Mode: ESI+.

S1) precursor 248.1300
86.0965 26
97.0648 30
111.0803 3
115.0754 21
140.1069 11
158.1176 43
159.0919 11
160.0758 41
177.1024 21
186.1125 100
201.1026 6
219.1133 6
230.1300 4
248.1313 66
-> Low-mass fragments fit 158.1176 C8H16NO2+, 140.1069 C8H14NO+, 115.0754 C6H11O2+, 97.0648 C6H9O+, 86.0965 C5H12N+. RT 2.7 min.

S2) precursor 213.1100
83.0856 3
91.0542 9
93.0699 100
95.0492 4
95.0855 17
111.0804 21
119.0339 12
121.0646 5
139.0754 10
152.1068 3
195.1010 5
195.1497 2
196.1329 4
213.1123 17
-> Likely formula C11H16O4 ([M+H]+, ion C11H17O4+). (p = 0.78). RT 3.1 min.
Assigned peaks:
- 91.0542 = C7H7+
- 93.0699 = C7H9+
- 95.0855 = C7H11+
- 111.0804 = C7H11O+
- 119.0339 = C4H7O4+
- 121.0646 = C8H9O+
- 139.0754 = C8H11O2+
- 195.1010 = C11H15O3+
- 213.1123 = C11H17O4+ (precursor)

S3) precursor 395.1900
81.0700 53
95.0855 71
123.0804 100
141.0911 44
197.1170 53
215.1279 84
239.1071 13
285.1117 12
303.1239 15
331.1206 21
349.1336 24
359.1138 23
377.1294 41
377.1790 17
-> Precursor loses H2O to 377.1790, C6H12O6 to 215.1279. Low-mass fragments fit 141.0911 C8H13O2+, 123.0804 C8H11O+, 95.0855 C7H11+, 81.0700 C6H9+. RT 3.2 min.

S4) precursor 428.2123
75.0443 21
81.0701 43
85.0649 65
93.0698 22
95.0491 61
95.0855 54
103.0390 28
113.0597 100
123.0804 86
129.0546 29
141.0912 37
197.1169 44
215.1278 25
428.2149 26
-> Formula candidates: C17H34NO11+ (score 0.83, explains 90%). If right, neutral C17H30O11, [M+NH4]+. If C17H34NO11+: fragment formulas: 215.1278 C11H19O4+, 197.1169 C11H17O3+, 141.0912 C8H13O2+, 129.0546 C6H9O3+, 123.0804 C8H11O+, 113.0597 C6H9O2+, 103.0390 C4H7O3+, 95.0855 C7H11+, 95.0491 C6H7O+, 93.0698 C7H9+, 85.0649 C5H9O+, 81.0701 C6H9+, 75.0443 C3H7O2+. RT 3.5 min.

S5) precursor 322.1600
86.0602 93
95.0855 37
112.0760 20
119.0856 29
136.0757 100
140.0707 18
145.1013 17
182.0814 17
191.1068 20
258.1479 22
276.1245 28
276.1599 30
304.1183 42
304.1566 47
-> Low-mass fragments fit 140.0707 C7H10NO2+, 136.0757 C8H10NO+, 119.0856 C9H11+, 112.0760 C6H10NO+, 95.0855 C7H11+, 86.0602 C4H8NO+. RT 4.1 min.

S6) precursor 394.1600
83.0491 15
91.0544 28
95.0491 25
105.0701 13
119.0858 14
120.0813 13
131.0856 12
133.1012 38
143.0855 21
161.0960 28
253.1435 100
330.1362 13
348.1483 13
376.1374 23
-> Low-mass fragments fit 143.0855 C11H11+, 131.0856 C10H11+, 120.0813 C8H10N+, 119.0858 C9H11+, 105.0701 C8H9+, 95.0491 C6H7O+, 91.0544 C7H7+, 83.0491 C5H7O+. Formula candidates: C18H24N3O7+ (score 0.13, explains 72%). RT 4.6 min.

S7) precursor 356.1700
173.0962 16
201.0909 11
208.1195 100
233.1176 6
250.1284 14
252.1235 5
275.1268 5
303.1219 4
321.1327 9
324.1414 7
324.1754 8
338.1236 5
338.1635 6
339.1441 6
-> Ion formula probably C17H26NO7+. RT 4.7 min.

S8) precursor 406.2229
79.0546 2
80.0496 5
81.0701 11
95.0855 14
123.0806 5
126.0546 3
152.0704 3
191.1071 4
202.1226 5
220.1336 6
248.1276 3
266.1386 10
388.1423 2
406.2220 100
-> Formula candidates: C22H32NO6+ (score 0.50, explains 89%). If C22H32NO6+: fragment formulas: 266.1386 C14H20NO4+, 248.1276 C14H18NO3+, 220.1336 C13H18NO2+, 202.1226 C13H16NO+, 191.1071 C12H15O2+, 152.0704 C8H10NO2+, 123.0806 C8H11O+, 95.0855 C7H11+, 81.0701 C6H9+, 79.0546 C6H7+. RT 5.2 min.

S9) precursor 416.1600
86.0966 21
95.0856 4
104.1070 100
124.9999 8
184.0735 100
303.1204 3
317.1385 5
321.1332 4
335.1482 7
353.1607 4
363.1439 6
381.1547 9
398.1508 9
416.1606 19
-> Low-mass fragments fit 104.1070 C5H14NO+, 86.0966 C5H12N+. Formula candidates: C15H32NO8P2+ (score 0.09, explains 90%). RT 5.3 min.

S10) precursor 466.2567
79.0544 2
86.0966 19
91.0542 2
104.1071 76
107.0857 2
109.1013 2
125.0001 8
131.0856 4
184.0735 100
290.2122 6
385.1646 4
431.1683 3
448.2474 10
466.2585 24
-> Likely formula C21H40NO8P ([M+H]+, ion C21H41NO8P+). Likely class: Glycerophospholipids. (p = 0.74). RT 5.9 min.
Assigned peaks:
- 86.0966 = C5H12N+
- 104.1071 = C5H14NO+
- 125.0001 = C2H6O4P+
- 184.0735 = C5H15NO4P+
- 290.2122 = C18H28NO2+
- 448.2474 = C21H39NO7P+
- 466.2585 = C21H41NO8P+ (precursor)

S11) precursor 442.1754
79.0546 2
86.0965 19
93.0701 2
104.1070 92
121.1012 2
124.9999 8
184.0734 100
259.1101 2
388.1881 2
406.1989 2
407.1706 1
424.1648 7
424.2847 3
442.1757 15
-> Low-mass fragments fit 104.1070 C5H14NO+, 86.0965 C5H12N+. RT 6.2 min.

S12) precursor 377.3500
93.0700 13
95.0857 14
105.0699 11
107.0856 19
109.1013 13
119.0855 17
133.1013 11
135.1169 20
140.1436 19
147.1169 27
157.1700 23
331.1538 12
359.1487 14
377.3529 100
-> Low-mass fragments fit 157.1700 C9H21N2+, 147.1169 C11H15+, 140.1436 C9H18N+, 135.1169 C10H15+, 119.0855 C9H11+, 109.1013 C8H13+, 107.0856 C8H11+, 105.0699 C8H9+, 95.0857 C7H11+, 93.0700 C7H9+. RT 6.3 min.

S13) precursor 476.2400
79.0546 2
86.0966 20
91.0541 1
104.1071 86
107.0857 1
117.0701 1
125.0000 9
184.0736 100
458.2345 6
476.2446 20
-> Formula candidates: C22H39NO8P+ (score 0.59, explains 93%); C27H35NNaO5+ (score 0.09, explains 93%). If right, neutral C22H38NO8P, [M+H]+. If C22H39NO8P+: fragment formulas: 184.0736 C5H15NO4P+, 125.0000 C2H6O4P+, 104.1071 C5H14NO+, 86.0966 C5H12N+. RT 6.3 min.

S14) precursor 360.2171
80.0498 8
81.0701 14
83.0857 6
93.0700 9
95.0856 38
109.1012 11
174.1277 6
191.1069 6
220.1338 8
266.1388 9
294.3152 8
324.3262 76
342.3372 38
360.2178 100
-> Low-mass fragments fit 174.1277 C12H16N+, 109.1012 C8H13+, 95.0856 C7H11+, 93.0700 C7H9+, 83.0857 C6H11+, 81.0701 C6H9+, 80.0498 C5H6N+. RT 6.4 min.

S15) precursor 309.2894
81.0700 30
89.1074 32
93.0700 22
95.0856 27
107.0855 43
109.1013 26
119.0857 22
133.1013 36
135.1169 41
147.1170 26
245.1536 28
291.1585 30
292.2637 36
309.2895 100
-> Ion formula probably C19H37N2O+. (p = 0.59). RT 6.8 min.
Assigned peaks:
- 81.0700 = C6H9+
- 89.1074 = C4H13N2+
- 93.0700 = C7H9+
- 95.0856 = C7H11+
- 107.0855 = C8H11+
- 109.1013 = C8H13+
- 119.0857 = C9H11+
- 135.1169 = C10H15+
- 147.1170 = C11H15+
- 292.2637 = C19H34NO+
- 309.2895 = C19H37N2O+ (precursor)

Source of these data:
Source given for the study: environmental samples
Instrument: Q Exactive
Extract: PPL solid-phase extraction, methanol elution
Latitude and longitude as deposited: 34.85 N, 121.56 W
Material: seawater dissolved organic matter
Method: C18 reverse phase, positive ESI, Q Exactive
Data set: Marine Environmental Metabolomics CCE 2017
